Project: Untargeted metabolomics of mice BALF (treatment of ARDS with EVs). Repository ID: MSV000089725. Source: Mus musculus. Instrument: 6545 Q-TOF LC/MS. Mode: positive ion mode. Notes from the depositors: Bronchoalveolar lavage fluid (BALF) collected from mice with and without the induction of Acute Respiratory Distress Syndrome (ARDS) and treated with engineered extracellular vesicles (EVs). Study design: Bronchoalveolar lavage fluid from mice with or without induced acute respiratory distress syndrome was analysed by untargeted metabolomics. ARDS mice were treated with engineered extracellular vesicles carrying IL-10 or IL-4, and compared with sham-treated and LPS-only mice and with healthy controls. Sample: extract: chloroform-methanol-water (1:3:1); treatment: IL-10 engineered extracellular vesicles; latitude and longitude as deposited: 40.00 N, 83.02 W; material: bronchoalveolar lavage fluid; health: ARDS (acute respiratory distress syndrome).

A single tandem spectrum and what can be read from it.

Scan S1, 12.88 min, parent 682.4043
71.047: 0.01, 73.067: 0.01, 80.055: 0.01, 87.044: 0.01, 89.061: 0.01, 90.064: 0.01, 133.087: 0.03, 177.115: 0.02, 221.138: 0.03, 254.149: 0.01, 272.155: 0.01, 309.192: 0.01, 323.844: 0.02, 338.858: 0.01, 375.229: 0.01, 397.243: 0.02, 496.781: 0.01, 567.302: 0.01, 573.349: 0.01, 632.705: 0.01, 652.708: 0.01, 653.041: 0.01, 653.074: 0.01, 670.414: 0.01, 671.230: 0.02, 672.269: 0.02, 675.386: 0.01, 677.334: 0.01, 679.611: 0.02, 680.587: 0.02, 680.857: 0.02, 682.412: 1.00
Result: No formula scored well. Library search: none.
